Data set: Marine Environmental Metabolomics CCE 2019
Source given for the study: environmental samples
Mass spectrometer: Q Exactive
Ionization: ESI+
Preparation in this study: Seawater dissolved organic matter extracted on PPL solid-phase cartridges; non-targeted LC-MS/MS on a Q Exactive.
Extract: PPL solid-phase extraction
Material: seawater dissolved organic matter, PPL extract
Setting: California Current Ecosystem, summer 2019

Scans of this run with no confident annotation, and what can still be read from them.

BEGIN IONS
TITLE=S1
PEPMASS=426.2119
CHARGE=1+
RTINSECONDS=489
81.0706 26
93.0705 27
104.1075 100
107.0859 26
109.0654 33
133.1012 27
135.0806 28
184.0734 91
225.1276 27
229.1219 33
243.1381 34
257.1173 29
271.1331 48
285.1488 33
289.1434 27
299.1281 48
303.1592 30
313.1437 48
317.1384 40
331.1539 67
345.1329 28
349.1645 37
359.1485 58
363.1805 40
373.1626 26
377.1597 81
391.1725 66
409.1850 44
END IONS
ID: Small ions: 135.0806 C9H11O+, 109.0654 C7H9O+, 107.0859 C8H11+, 104.1075 C5H14NO+, 93.0705 C7H9+, 81.0706 C6H9+. No formula scored well. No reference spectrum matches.

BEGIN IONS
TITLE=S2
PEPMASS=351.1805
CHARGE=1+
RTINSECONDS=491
81.0706 54 C6H9+
91.0548 52 C7H7+
93.0704 53 C7H9+
95.0860 58 C7H11+
105.0703 59 C8H9+
107.0858 50 C8H11+
119.0857 65 C9H11+
131.0856 71 C10H11+
133.1013 52
145.1013 70
157.1010 54 C12H13+
159.1167 59 C12H15+
171.1168 58 C13H15+
185.1326 52 C14H17+
213.1274 55 C15H17O+
214.1590 63
227.1430 55 C16H19O+
231.1381 62 C15H19O2+
231.1792 56
245.1533 56
255.1377 53
259.1333 58 C16H19O3+ loss of C3H8O3
273.1489 100 C17H21O3+ loss of C2H6O3
287.1646 57 C18H23O3+ loss of CH2O2 + H2O
301.1435 66 C18H21O4+ loss of CH6O2
319.1546 72 C18H23O5+ loss of CH4O
333.1697 95
351.1798 70 precursor
END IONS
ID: Ion C19H27O6+, likely [M+H]+ of C19H26O6; structure open.

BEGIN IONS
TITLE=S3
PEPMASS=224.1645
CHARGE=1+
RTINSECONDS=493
93.0704 1
95.0859 1
107.0859 1
110.0605 2
124.0758 2
136.0757 4 C8H10NO+ loss of C5H12O
136.1118 1
138.0914 5 C8H12NO+ loss of C5H10O
148.0755 2
150.0912 3 C9H12NO+ loss of C4H10O
152.1070 5 C9H14NO+ loss of C4H8O
162.0915 1
163.0992 5
164.1070 28 C10H14NO+ loss of C3H8O
178.1225 5 C11H16NO+ loss of C2H6O
178.1587 1
180.1383 2
206.1540 80 C13H20NO+ loss of H2O
224.1645 100 precursor
END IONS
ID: Ion C13H22NO2+, likely [M+H]+ of C13H21NO2; structure open.

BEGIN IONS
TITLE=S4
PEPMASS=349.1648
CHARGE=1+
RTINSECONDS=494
81.0705 56 C6H9+
93.0704 55 C7H9+
95.0860 59 C7H11+
107.0859 50 C8H11+
119.0860 54 C9H11+
133.1014 57
135.0807 51 C9H11O+
145.1012 50
157.1013 59 C12H13+
159.1169 52 C12H15+
171.1168 60 C13H15+
173.0962 53 C12H13O+
183.1166 50 C14H15+
187.1118 57 C13H15O+
211.1123 52 C15H15O+
215.1067 59 C14H15O2+
225.1275 63 C16H17O+
229.1225 79 C15H17O2+
243.1381 78 C16H19O2+
271.1333 81 C17H19O3+ loss of C2H6O3
271.1693 57 C18H23O2+ loss of CH2O4
285.1851 55
289.1439 64 C17H21O4+ loss of C2H4O2
313.1802 68
317.1390 57 C18H21O5+ loss of CH4O
331.1539 56
331.1909 84
349.1638 100 precursor
END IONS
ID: Composition C19H25O6+; not identified further.

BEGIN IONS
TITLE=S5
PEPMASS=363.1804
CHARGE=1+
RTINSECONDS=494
105.0704 28 C8H9+
107.0859 27 C8H11+
119.0858 29 C9H11+
131.0858 23 C10H11+
133.1015 24
135.0806 25 C9H11O+
145.1012 26
159.1172 24 C12H15+
173.0964 24 C12H13O+
183.1166 24 C14H15+
187.1120 26 C13H15O+
197.1326 23 C15H17+
222.9814 66
225.1278 23 C16H17O+
229.1223 29 C15H17O2+
239.1432 29 C17H19O+
243.1382 30 C16H19O2+
257.1535 28 C17H21O2+
271.1694 26 C18H23O2+ loss of C2H4O4
285.1492 41 C18H21O3+ loss of C2H6O3
299.1649 27 C19H23O3+ loss of CH2O2 + H2O
303.1595 36 C18H23O4+ loss of C2H4O2
303.8979 100
313.1438 23 C19H21O4+ loss of CH6O2
317.1750 24 C19H25O4+ loss of CH2O2
331.1546 25 C19H23O5+ loss of CH4O
345.1700 45 C20H25O5+ loss of H2O
363.1801 58 precursor
END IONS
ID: Composition C20H27O6+; not identified further.

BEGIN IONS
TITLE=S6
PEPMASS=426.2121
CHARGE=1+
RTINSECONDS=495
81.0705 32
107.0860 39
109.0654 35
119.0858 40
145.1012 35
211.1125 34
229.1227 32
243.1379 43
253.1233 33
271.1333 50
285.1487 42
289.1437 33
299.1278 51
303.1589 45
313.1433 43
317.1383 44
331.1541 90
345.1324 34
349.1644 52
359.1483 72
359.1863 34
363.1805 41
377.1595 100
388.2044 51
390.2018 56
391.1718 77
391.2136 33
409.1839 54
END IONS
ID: Ion C21H32NO8+, likely [M+NH4]+ of C21H28O8; structure open.

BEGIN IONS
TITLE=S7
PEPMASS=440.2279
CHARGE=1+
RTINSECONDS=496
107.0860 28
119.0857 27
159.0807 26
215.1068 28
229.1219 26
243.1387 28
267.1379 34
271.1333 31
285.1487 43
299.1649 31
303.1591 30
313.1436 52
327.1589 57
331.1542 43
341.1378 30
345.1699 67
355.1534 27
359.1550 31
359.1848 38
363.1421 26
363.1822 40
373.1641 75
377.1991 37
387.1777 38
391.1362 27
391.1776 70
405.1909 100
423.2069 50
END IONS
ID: Ion C22H34NO8+, likely [M+NH4]+ of C22H30O8; structure open.

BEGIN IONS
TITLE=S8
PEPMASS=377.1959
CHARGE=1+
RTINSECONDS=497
95.0861 48 C7H11+
105.0702 46 C8H9+
107.0860 53 C8H11+
109.0652 45 C7H9O+
119.0860 43 C9H11+
145.1013 44
157.1012 51 C12H13+
161.0963 43 C11H13O+
171.1166 44 C13H15+
183.1168 49 C14H15+
197.1329 46 C15H17+
211.1125 49 C15H15O+
229.1224 51 C15H17O2+
239.1068 52
239.1431 48 C17H19O+
253.1590 45 C18H21O+
271.1676 47
281.1539 49 C19H21O2+ loss of C2H8O4
285.1486 45 C18H21O3+ loss of C3H8O3
299.1642 83 C19H23O3+ loss of C2H6O3
313.1791 44
317.1381 46
317.1746 53
327.1593 56 C20H23O4+ loss of CH6O2
331.1903 45
345.1701 66 C20H25O5+ loss of CH4O
359.1852 79
377.1963 100 precursor
END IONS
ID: Ion C21H29O6+, likely [M+H]+ of C21H28O6; structure open.

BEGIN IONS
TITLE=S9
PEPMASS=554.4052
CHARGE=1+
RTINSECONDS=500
81.0704 6 C6H9+
93.0705 5 C7H9+
95.0860 13 C7H11+
102.0553 5 C4H8NO2+
105.0702 6 C8H9+
107.0858 7 C8H11+
109.0648 5 C7H9O+
109.1018 5 C8H13+
110.0971 5 C7H12N+
119.0858 8 C9H11+
121.1014 6 C9H13+
133.1015 7
138.0915 5 C8H12NO+
145.1015 5
147.1167 5 C11H15+
156.1020 18 C8H14NO2+
159.1165 4 C12H15+
184.0733 5 C9H12O4+•
238.1805 11 C14H24NO2+
294.2068 6 C17H28NO3+
312.2166 13
444.3472 11
462.3585 11 C28H48NO4+ loss of C3H8O3
480.3714 7
500.3739 7 C31H50NO4+ loss of 3 H2O
518.3856 22 C31H52NO5+ loss of 2 H2O
536.3947 29
554.4056 100 precursor
END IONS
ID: Ion C31H56NO7+, likely [M+H]+ of C31H55NO7; structure open.

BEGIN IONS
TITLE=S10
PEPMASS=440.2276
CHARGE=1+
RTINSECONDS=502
93.0706 34 C7H9+
95.0861 35 C7H11+
105.0703 35 C8H9+
107.0858 38 C8H11+
109.0652 39 C7H9O+
119.0859 39 C9H11+
135.0804 35 C9H11O+
157.1007 36 C12H13+
243.1385 42 C16H19O2+
253.1231 37
267.1380 39
271.1329 43
285.1483 57
299.1644 40 C19H23O3+
313.1437 57 C19H21O4+
327.1588 56
331.1539 48
345.1697 91
355.1544 40 C21H23O5+ loss of CH11NO3
363.1804 46 C20H27O6+ loss of C2H7NO2
369.2434 33
373.1645 77
377.1963 41 C21H29O6+ loss of CH5NO2
387.1776 40
391.1363 34
391.1778 100
405.1904 86
423.2076 53
END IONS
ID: Ion C22H34NO8+, likely [M+NH4]+ of C22H30O8; structure open. A better scan would help confirm this.

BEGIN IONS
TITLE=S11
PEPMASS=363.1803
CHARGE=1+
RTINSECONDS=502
81.0706 39 C6H9+
93.0704 37 C7H9+
105.0703 38 C8H9+
107.0860 50 C8H11+
109.0652 42 C7H9O+
119.0859 49 C9H11+
157.1011 38 C12H13+
159.0807 37 C11H11O+
171.1168 40 C13H15+
183.1165 37 C14H15+
187.1120 39 C13H15O+
197.1327 40 C15H17+
215.1078 37 C14H15O2+
225.1275 43 C16H17O+
229.1226 46 C15H17O2+
239.1443 36 C17H19O+
243.1379 47 C16H19O2+
257.1536 51 C17H21O2+
267.1385 45 C18H19O2+ loss of C2H8O4
271.1339 48 C17H19O3+ loss of C3H8O3
285.1492 77 C18H21O3+ loss of C2H6O3
299.1645 43 C19H23O3+ loss of CH2O2 + H2O
303.1597 64 C18H23O4+ loss of C2H4O2
313.1438 50 C19H21O4+ loss of CH6O2
317.1753 46 C19H25O4+ loss of CH2O2
331.1543 56 C19H23O5+ loss of CH4O
345.1694 57
363.1806 100 precursor
END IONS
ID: Ion C20H27O6+, likely [M+H]+ of C20H26O6; structure open.

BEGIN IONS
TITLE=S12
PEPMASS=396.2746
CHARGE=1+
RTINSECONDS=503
79.0549 38 C6H7+
81.0705 40 C6H9+
91.0548 55 C7H7+
93.0704 51 C7H9+
95.0860 44 C7H11+
105.0703 56 C8H9+
107.0860 38 C8H11+
117.0701 51 C9H9+
119.0857 58 C9H11+
129.0701 43 C10H9+
131.0857 66 C10H11+
133.1014 36
142.0333 45
143.0856 46 C11H11+
145.1012 55
157.1012 48 C12H13+
159.1169 35 C12H15+
169.1009 36 C13H13+
171.1167 45 C13H15+
301.1435 54
319.1543 43
329.1379 41
329.1749 38
333.1696 49
347.1487 56
361.1633 60
361.2017 55
379.1749 100
END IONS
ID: Ion C22H38NO5+, likely [M+NH4]+ of C22H34O5; structure open. A better scan would help confirm this.

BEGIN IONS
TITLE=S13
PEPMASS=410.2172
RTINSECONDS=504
81.0705 35 C6H9+
95.0498 30 C6H7O+
105.0703 29 C8H9+
107.0860 35 C8H11+
119.0859 38 C9H11+
121.1014 30 C9H13+
157.1010 29 C12H13+
159.0805 28 C11H11O+
159.1170 29 C12H15+
227.1069 28
255.1369 33
269.1538 31 C18H21O2+
273.1491 32 C17H21O3+
283.1331 40 C18H19O3+
287.1643 32 C18H23O3+
297.1489 50 C19H21O3+
301.1434 49
315.1228 33 C18H19O5+ loss of C3H13NO2
315.1595 77 C19H23O4+ loss of C2H9NO3
325.1435 31 C20H21O4+ loss of CH11NO3
329.1750 38 C20H25O4+ loss of CH7NO3
333.1703 50 C19H25O5+ loss of C2H7NO2
343.1543 73 C20H23O5+ loss of CH9NO2
347.1858 52 C20H27O5+ loss of CH5NO2
357.1695 30
361.1650 75 C20H25O6+ loss of CH7NO
375.1804 100 C21H27O6+ loss of H2O + NH3
393.1919 79 C21H29O7+ loss of NH3
END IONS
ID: Ion C21H32NO7+, likely [M+NH4]+ of C21H28O7; structure open. A better scan would help confirm this.

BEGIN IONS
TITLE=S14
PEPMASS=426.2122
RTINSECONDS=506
93.0704 41 C7H9+
107.0859 44 C8H11+
109.0652 42 C7H9O+
119.0858 45 C9H11+
133.1012 39
145.1009 44
157.1013 44 C12H13+
229.1225 48 C15H17O2+
253.1224 39
257.1174 54
271.1330 69
285.1488 46 C18H21O3+
289.1438 47 C17H21O4+
299.1281 57 C18H19O4+
299.1646 38 C19H23O3+
303.1589 39
313.1436 50 C19H21O4+
317.1382 61
331.1539 90
345.1338 41 C19H21O6+ loss of C2H11NO2
349.1648 65 C19H25O6+ loss of C2H7NO2
359.1484 65
359.1859 48
363.1805 45 C20H27O6+ loss of CH5NO2
377.1588 100
391.1707 78
391.2214 45
409.1847 67
END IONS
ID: Ion C21H32NO8+, likely [M+NH4]+ of C21H28O8; structure open.

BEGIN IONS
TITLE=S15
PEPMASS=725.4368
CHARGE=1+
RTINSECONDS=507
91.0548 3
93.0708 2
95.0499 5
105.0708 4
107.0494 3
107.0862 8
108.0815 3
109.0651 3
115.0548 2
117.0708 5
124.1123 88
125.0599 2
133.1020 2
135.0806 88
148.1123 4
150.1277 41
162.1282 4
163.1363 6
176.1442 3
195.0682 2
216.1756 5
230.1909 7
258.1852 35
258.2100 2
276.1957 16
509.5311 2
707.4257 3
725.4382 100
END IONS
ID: Small ions: 150.1277 C10H16N+, 135.0806 C9H11O+, 124.1123 C8H14N+, 107.0862 C8H11+, 95.0499 C6H7O+. No formula scored well. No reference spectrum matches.

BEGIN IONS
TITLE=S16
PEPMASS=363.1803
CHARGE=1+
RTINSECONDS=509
81.0706 41 C6H9+
93.0704 42 C7H9+
95.0862 37 C7H11+
105.0704 42 C8H9+
107.0861 45 C8H11+
109.0652 37 C7H9O+
119.0859 46 C9H11+
131.0860 39 C10H11+
145.1013 44
157.1010 47 C12H13+
171.1168 41 C13H15+
187.1117 42 C13H15O+
197.1324 37 C15H17+
211.1124 40 C15H15O+
215.1066 38 C14H15O2+
225.1278 38 C16H17O+
229.1230 42 C15H17O2+
239.1436 41 C17H19O+
243.1384 59 C16H19O2+
257.1543 45 C17H21O2+
267.1385 38 C18H19O2+ loss of C2H8O4
271.1331 44 C17H19O3+ loss of C3H8O3
285.1488 83 C18H21O3+ loss of C2H6O3
303.1593 54 C18H23O4+ loss of C2H4O2
313.1433 41
331.1542 48 C19H23O5+ loss of CH4O
345.1695 66
363.1797 100 precursor
END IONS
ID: Ion C20H27O6+, likely [M+H]+ of C20H26O6; structure open.

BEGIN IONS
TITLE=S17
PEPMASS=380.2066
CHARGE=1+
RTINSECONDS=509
81.0705 15 C6H9+
93.0704 14 C7H9+
105.0704 16 C8H9+
107.0858 14 C8H11+
119.0858 17 C9H11+
131.0858 16 C10H11+
133.1010 14
145.1014 21
157.1013 17 C12H13+
159.1167 14 C12H15+
171.1167 15 C13H15+
174.1276 40 C12H16N+
197.1330 14 C15H17+
239.1424 13
257.1536 18 C17H21O2+
267.1385 15 C18H19O2+
271.1697 13 C18H23O2+
285.1487 28 C18H21O3+ loss of C2H9NO3
299.1649 17 C19H23O3+ loss of CH7NO3
303.1593 22 C18H23O4+ loss of C2H7NO2
304.2640 13
313.1435 20 C19H21O4+ loss of CH9NO2
317.1744 29
327.1589 18
331.1543 28 C19H23O5+ loss of CH7NO
345.1700 44 C20H25O5+ loss of H2O + NH3
348.2686 100
363.1805 42 C20H27O6+ loss of NH3
END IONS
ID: Composition C20H30NO6+; not identified further.

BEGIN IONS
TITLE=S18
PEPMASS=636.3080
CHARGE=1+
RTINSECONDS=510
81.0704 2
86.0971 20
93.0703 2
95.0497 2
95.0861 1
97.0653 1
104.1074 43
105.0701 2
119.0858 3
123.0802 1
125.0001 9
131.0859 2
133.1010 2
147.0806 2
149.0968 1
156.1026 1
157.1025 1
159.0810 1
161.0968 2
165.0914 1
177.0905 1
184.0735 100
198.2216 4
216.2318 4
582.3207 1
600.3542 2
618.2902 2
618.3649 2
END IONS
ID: Small ions: 104.1074 C5H14NO+, 86.0971 C5H12N+. No formula scored well. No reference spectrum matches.

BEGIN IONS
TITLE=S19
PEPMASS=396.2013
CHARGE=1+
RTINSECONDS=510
79.0549 54 C6H7+
81.0705 60 C6H9+
91.0548 75 C7H7+
93.0704 70 C7H9+
95.0860 59 C7H11+
105.0703 68 C8H9+
117.0701 55 C9H9+
119.0858 70 C9H11+
121.1015 48 C9H13+
131.0857 71 C10H11+
133.1013 64
143.0856 58 C11H11+
145.1012 100
157.1011 53 C12H13+
159.1170 65 C12H15+
169.1011 99 C13H13+
187.1117 74 C13H15O+
301.1437 68 C18H21O4+ loss of C2H9NO3
301.1801 49 C19H25O3+ loss of CH5NO4
315.1960 48
319.1543 61 C18H23O5+ loss of C2H7NO2
329.1382 56
329.1754 59
333.1700 62 C19H25O5+ loss of CH5NO2
347.1490 74
361.1636 69
361.2018 92
379.1720 99
END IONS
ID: Ion C20H30NO7+, likely [M+NH4]+ of C20H26O7; structure open. A better scan would help confirm this.
